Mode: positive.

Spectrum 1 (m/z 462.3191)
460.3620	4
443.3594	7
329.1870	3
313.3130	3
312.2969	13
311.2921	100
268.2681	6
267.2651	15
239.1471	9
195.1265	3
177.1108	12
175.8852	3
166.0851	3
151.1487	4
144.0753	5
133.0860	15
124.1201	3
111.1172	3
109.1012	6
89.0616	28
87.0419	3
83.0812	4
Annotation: Tentative composition C27H44NO5+. A better scan would help confirm this. Estimated probability 0.79. Observed at 478 s.
Candidates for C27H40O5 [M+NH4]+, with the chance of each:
  CC1COC2(OC3CC4C5CCC6CC(O)CCC6(C)C5CC(=O)C4(C)C3C2C)C(=O)C1, p=0.04
  Nummularogenin, CC1CCC2(OC1)OC1CC3C4CCC5CC(O)C(=O)CC5(C)C4CC(=O)C3(C)C1C2C, p=0.03
  CC1COC2(OC3CC4C5CC(=O)C6CC(O)CCC6(C)C5CCC4(C)C3C2C)C(=O)C1, p=0.03
  other, p=0.90
Peak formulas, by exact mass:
  m/z 109.1012 C8H13+
  m/z 311.2921 C20H39O2+ loss of C7H5NO3

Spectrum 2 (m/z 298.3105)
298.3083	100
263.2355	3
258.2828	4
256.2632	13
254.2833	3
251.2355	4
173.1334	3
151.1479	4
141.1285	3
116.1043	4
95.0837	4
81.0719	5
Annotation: Ion C19H40NO+, likely [M+H]+ of C19H39NO; structure open. Observed at 479 s.

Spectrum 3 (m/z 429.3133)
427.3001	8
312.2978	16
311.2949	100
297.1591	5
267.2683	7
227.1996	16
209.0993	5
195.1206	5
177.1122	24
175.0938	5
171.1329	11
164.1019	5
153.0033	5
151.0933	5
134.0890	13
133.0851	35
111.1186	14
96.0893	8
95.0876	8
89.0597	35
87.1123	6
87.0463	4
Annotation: Tentative composition C26H41N2O3+. A better scan would help confirm this. Observed at 479 s.

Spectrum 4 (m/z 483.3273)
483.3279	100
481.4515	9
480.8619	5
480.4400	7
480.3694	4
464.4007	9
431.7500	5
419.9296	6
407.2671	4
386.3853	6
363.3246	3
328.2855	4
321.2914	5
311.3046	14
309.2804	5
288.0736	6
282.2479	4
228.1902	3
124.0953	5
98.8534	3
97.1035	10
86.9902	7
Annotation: Tentative composition C25H48NaO7+. Another ion of the same compound would help confirm this. Observed at 481 s.

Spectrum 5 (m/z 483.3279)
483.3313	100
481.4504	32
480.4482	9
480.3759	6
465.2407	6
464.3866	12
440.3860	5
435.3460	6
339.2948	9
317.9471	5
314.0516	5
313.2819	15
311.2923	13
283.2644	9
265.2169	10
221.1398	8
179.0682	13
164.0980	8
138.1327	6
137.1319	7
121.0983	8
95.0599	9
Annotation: Fragments with one fitting formula: 137.1319 C10H17+, 95.0599 C5H7N2+. No confident formula. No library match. Observed at 482 s.

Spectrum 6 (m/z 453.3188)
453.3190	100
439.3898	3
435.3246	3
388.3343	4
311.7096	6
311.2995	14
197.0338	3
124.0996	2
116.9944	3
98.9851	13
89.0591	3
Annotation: Tentative composition C26H45O6+. A better scan would help confirm this. Observed at 482 s.

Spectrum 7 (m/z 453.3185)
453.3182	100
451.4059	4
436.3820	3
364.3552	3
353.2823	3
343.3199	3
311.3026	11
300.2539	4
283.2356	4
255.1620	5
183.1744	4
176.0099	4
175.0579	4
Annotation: Tentative composition C24H46NaO6+. A better scan would help confirm this. Observed at 484 s.

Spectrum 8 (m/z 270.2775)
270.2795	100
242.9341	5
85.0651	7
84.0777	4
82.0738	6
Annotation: Tentative composition C17H36NO+. A better scan would help confirm this. Observed at 485 s.

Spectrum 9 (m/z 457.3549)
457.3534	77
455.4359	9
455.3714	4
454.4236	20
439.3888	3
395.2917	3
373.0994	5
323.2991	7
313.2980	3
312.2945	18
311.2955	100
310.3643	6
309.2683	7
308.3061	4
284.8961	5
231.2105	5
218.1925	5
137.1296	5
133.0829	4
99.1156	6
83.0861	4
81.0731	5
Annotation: Tentative composition C26H49O6+. A better scan would help confirm this. Estimated probability 0.84. Observed at 485 s.
Peak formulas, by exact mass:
  m/z 231.2105 C17H27+
  m/z 311.2955 C20H39O2+ loss of C6H10O4
  m/z 457.3534 C26H49O6+ (precursor)

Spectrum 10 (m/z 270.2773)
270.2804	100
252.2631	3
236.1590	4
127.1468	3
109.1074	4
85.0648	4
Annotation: Tentative composition C17H36NO+. A better scan would help confirm this. Observed at 488 s.

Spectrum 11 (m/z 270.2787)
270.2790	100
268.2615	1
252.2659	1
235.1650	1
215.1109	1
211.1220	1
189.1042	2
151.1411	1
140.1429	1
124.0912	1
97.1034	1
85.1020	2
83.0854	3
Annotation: Ion C17H36NO+, likely [M+H]+ of C17H35NO; structure open. Observed at 489 s.

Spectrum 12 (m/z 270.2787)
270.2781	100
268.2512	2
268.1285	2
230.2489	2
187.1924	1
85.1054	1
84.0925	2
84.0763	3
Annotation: Tentative composition C17H36NO+. A better scan would help confirm this. Observed at 490 s.

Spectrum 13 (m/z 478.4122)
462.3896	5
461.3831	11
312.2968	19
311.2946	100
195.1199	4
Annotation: Composition C26H56NO6+; not identified further. Much of the strong signal is not assigned to this ion. Observed at 490 s.

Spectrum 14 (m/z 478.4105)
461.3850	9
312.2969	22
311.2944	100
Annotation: Composition C26H56NO6+; not identified further. Much of the strong signal is not assigned to this ion. Observed at 492 s.

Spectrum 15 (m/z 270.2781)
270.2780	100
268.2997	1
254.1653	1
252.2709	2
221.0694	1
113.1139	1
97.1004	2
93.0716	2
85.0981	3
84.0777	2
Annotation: Tentative composition C17H36NO+. Observed at 495 s.

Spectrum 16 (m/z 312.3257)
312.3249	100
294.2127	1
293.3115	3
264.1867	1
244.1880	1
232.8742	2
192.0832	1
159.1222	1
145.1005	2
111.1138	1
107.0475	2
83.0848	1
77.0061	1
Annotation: Tentative composition C20H42NO+. A better scan would help confirm this. Observed at 499 s.

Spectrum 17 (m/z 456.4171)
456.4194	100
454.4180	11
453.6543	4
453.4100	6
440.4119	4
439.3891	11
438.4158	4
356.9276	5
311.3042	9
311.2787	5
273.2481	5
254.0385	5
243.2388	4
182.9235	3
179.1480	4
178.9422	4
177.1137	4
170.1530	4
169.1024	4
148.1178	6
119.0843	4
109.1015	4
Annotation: Precursor loses NH3 to 439.3891. Fragments with one fitting formula: 109.1015 C8H13+. No confident formula. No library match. Observed at 499 s.

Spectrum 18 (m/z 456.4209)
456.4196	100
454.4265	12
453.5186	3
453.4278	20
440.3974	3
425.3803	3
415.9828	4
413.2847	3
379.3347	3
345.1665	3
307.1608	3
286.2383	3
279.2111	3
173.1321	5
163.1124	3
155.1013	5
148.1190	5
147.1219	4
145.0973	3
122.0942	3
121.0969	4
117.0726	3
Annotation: Fragments with one fitting formula: 173.1321 C13H17+, 163.1124 C11H15O+, 121.0969 C4H13N2O2+. No confident formula. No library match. Observed at 500 s.

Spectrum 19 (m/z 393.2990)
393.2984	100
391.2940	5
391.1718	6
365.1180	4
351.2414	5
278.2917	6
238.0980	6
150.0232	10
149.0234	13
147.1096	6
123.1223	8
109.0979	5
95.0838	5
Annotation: Tentative composition C24H41O4+. A better scan would help confirm this. Observed at 501 s.

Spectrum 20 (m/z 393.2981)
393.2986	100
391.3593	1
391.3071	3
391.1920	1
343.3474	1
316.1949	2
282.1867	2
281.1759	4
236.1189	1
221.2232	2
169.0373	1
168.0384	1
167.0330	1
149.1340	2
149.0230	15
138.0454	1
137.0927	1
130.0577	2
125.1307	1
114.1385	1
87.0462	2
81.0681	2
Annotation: Tentative composition C24H41O4+. A better scan would help confirm this. Estimated probability 0.76. Observed at 502 s.
Peak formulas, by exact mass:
  m/z 149.0230 C8H5O3+
  m/z 167.0330 C8H7O4+
  m/z 281.1759 C16H25O4+ loss of C8H16
  m/z 393.2986 C24H41O4+ (precursor)

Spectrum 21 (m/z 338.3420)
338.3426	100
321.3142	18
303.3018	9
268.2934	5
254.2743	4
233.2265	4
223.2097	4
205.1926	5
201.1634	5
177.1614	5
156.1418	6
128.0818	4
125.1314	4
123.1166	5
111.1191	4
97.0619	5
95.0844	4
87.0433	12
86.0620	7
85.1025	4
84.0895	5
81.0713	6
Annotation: Composition C22H44NO+; not identified further. Observed at 502 s.

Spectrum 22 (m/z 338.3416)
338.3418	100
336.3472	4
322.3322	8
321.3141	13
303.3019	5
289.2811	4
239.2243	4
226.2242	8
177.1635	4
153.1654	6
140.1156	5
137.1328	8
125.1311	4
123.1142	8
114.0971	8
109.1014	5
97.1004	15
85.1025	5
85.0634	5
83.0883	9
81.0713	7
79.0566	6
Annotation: Composition C22H44NO+; not identified further. Observed at 503 s.

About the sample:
Species: Homo sapiens
MS platform: maXis impact HD
This injection: method: reverse-phase C18 LC-MS, maXis Impact HD qTOF; material: stool (fecal swab); extract: 90% ethanol-water
Data set: American Gut Phase 1 - Metabolomics
MassIVE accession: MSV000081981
